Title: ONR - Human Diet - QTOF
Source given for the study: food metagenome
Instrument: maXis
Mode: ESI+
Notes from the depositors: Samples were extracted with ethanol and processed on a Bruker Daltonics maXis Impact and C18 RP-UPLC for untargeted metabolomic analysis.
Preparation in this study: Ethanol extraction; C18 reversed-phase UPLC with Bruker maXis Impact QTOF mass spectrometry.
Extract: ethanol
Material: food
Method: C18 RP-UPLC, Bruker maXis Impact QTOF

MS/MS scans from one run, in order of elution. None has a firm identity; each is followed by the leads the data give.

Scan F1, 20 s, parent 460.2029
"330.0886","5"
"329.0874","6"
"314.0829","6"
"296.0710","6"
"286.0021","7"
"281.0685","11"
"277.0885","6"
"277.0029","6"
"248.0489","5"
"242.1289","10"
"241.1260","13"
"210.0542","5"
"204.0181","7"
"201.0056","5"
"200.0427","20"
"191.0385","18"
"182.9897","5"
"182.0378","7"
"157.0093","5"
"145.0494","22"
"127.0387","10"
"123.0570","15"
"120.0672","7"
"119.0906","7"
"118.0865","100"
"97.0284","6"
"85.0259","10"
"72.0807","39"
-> Low-mass fragments fit 127.0387 C6H7O3+, 118.0865 C5H12NO2+, 97.0284 C5H5O2+, 72.0807 C4H10N+.

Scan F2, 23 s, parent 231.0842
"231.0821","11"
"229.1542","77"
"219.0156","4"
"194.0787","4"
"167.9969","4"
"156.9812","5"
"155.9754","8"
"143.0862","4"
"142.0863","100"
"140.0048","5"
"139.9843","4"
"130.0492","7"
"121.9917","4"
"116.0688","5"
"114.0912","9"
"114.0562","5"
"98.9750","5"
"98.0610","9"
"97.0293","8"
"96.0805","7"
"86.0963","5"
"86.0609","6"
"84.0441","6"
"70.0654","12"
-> Low-mass fragments fit 96.0805 C6H10N+, 84.0441 C4H6NO+, 70.0654 C4H8N+.

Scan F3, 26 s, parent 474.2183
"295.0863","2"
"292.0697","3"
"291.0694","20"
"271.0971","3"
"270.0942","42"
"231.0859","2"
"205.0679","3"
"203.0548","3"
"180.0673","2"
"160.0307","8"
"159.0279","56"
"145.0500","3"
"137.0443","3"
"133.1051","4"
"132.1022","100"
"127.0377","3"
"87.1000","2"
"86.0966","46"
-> Best ion formula, uncertain: C18H36NO13+. Another ion of the same compound would help confirm this. Estimated probability 0.89.
Peak assignments: 86.0966 = C5H12N+; 132.1022 = C6H14NO2+

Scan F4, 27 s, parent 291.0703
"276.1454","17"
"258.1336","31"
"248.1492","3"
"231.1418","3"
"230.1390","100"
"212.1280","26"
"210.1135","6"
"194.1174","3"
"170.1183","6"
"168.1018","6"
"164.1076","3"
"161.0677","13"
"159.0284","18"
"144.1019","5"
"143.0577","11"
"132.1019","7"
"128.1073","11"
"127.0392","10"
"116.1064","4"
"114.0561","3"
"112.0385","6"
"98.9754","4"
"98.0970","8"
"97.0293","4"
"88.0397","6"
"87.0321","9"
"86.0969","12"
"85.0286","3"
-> Composition C10H12N4NaO5+; not identified further. Some main peaks are unassigned, so the spectrum may be mixed.

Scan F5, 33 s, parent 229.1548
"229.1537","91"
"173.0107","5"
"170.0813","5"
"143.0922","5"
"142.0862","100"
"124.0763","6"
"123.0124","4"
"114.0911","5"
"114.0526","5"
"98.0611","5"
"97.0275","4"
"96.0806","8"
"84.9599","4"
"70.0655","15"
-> Tentatively Tmap, CC(C(=O)N1CCCC1C(=O)[O-])[N+](C)(C)C (C11H21N2O3, [M]+). Estimated probability 0.67.
Peak assignments: 70.0655 = C4H8N+; 96.0806 = C6H10N+; 98.0611 = C5H8NO+; 114.0911 = C6H12NO+; 124.0763 = C7H10NO+; 142.0862 = C7H12NO2+; 170.0813 = C8H12NO3+; 229.1537 = precursor
Possible structures (probability): Tmap, CC(C(=O)N1CCCC1C(=O)[O-])[N+](C)(C)C as [M]+ (0.67); C[N+](C)(C)CCC(=O)N1CCCC1C(=O)O as [M]+ (in silico) (0.03); something else (0.30)

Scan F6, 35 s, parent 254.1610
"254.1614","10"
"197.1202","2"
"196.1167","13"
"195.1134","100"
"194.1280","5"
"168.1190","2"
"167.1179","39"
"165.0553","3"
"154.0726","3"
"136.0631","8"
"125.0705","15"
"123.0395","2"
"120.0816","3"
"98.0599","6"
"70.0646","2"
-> Tentatively Verpacamide A, NC(N)=NCCCC1NC(=O)C2CCCN2C1=O or a related isomer (C11H19N5O2, [M+H]+). Class: Carboxylic acids and derivatives. Estimated probability 0.68.
Peak assignments: 98.0599 = C5H8NO+; 125.0705 = C6H9N2O+; 167.1179 = C9H15N2O+; 195.1134 = C10H15N2O2+; 254.1614 = precursor
Possible structures for C11H19N5O2 [M+H]+ (probability): Verpacamide A, NC(N)=NCCCC1NC(=O)C2CCCN2C1=O (0.68); something else (0.32)

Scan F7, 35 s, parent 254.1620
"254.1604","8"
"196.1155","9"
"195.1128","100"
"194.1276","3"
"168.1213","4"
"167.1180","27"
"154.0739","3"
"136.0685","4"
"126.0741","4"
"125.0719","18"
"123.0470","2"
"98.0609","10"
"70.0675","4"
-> Best ion formula, uncertain: C11H20N5O2+. A better scan would help confirm this. Estimated probability 0.58.
Peak assignments: 98.0609 = C5H8NO+; 125.0719 = C6H9N2O+; 167.1180 = C9H15N2O+; 195.1128 = C10H15N2O2+; 254.1604 = precursor
Possible structures for C11H19N5O2 [M+H]+ (probability): Verpacamide A, NC(N)=NCCCC1NC(=O)C2CCCN2C1=O (0.32); something else (0.68)

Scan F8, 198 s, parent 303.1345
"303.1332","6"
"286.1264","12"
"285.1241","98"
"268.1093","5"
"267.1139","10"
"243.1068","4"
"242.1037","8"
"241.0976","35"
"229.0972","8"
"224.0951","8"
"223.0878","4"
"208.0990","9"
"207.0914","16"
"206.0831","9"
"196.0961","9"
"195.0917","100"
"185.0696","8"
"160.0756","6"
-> Tentatively Aspergillspin B, OCC(O)C(O)CC(O)c1nccc2c1[nH]c1ccccc12 (C16H18N2O4, [M+H]+). Class: Harmala alkaloids. Estimated probability 0.60.
Peak assignments: 160.0756 = C10H10NO+; 195.0917 = C13H11N2+; 207.0914 = C14H11N2+; 229.0972 = C13H13N2O2+; 241.0976 = C14H13N2O2+; 267.1139 = C16H15N2O2+; 285.1241 = C16H17N2O3+; 303.1332 = precursor
Possible structures for C16H18N2O4 [M+H]+ (probability): Aspergillspin B, OCC(O)C(O)CC(O)c1nccc2c1[nH]c1ccccc12 (0.60); something else (0.40)

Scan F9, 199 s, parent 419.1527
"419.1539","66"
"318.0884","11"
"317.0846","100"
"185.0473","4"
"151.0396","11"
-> Likely formula C16H28O11 ([M+Na]+, ion C16H28NaO11+). Class: Fatty Acyls. A better scan would help confirm this. Estimated probability 0.92.
Peak assignments: 151.0396 = C8H7O3+; 317.0846 = C11H18NaO9+; 419.1539 = precursor
Possible structures for C16H28O11 [M+Na]+ (probability): CCC(C)C(=O)OC1OC(COC2OCC(O)C(O)C2O)C(O)C(O)C1O (0.13); 1-(3-Methylbutanoyl)-6-apiosylglucose, CC(C)CC(=O)OC1OC(COC2OCC(O)(CO)C2O)C(O)C(O)C1O (0.05); something else (0.82)

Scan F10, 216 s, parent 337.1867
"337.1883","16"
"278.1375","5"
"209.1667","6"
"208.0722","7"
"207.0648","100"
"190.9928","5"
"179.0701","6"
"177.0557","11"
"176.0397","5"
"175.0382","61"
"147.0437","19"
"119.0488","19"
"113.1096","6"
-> Tentatively Sinapoylagmatine, COc1cc(C=CC(=O)NCCCCN=C(N)N)cc(OC)c1O (C16H24N4O4, [M+H]+). Class: Cinnamic acids and derivatives. Estimated probability 0.65.
Peak assignments: 119.0488 = C8H7O+; 147.0437 = C9H7O2+; 177.0557 = C10H9O3+; 179.0701 = C10H11O3+; 207.0648 = C11H11O4+; 208.0722 = C9H10N3O3+; 337.1883 = precursor
Possible structures for C16H24N4O4 [M+H]+ (probability): Sinapoylagmatine, COc1cc(C=CC(=O)NCCCCN=C(N)N)cc(OC)c1O (0.65); something else (0.35)

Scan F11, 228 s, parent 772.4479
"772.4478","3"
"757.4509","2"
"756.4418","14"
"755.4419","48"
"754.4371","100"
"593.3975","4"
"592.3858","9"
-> Likely formula C39H65NO14 ([M+H]+, ion C39H66NO14+). A better scan would help confirm this. Estimated probability 0.79.
Peak assignments: 592.3858 = C33H54NO8+; 754.4371 = C39H64NO13+; 772.4478 = precursor

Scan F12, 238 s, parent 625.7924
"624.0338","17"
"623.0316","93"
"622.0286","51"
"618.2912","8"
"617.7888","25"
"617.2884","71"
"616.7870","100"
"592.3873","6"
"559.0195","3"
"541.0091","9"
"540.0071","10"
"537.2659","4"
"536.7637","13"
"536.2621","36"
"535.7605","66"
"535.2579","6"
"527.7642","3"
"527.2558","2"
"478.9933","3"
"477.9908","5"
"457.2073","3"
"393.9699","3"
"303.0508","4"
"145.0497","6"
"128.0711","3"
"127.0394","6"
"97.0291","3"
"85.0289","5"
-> Low-mass fragments fit 145.0497 C6H9O4+, 127.0394 C6H7O3+, 85.0289 C4H5O2+.

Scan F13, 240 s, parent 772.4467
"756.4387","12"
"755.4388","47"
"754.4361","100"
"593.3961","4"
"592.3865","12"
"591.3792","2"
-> Likely formula C39H65NO14 ([M+H]+, ion C39H66NO14+). Estimated probability 0.78.
Peak assignments: 592.3865 = C33H54NO8+; 754.4361 = C39H64NO13+

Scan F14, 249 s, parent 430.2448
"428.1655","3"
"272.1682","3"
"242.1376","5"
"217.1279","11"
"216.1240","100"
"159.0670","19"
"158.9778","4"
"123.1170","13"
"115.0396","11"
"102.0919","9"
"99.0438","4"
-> Likely COC(=O)CCC(=O)OCCN1C(C)(C)CC(OC(=O)CCC(=O)OC)CC1(C)C (C21H35NO8, [M+H]+). Class: Carboxylic acids and derivatives. Estimated probability 0.78.
Peak assignments: 102.0919 = C5H12NO+; 115.0396 = C5H7O3+; 123.1170 = C9H15+; 216.1240 = C10H18NO4+
Possible structures for C21H35NO8 [M+H]+ (probability): COC(=O)CCC(=O)OCCN1C(C)(C)CC(OC(=O)CCC(=O)OC)CC1(C)C (0.78); something else (0.22)

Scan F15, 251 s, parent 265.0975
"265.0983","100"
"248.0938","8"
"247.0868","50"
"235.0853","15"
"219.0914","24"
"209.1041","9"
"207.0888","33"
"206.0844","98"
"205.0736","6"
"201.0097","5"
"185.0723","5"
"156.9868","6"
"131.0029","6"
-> Likely Perlolyrine, OCc1ccc(-c2nccc3c2[nH]c2ccccc23)o1 (C16H12N2O2, [M+H]+). Estimated probability 0.73.
Peak assignments: 206.0844 = C14H10N2+•; 219.0914 = C15H11N2+; 247.0868 = C16H11N2O+; 265.0983 = precursor
Possible structures for C16H12N2O2 [M+H]+ (probability): Perlolyrine, OCc1ccc(-c2nccc3c2[nH]c2ccccc23)o1 (0.73); something else (0.27)
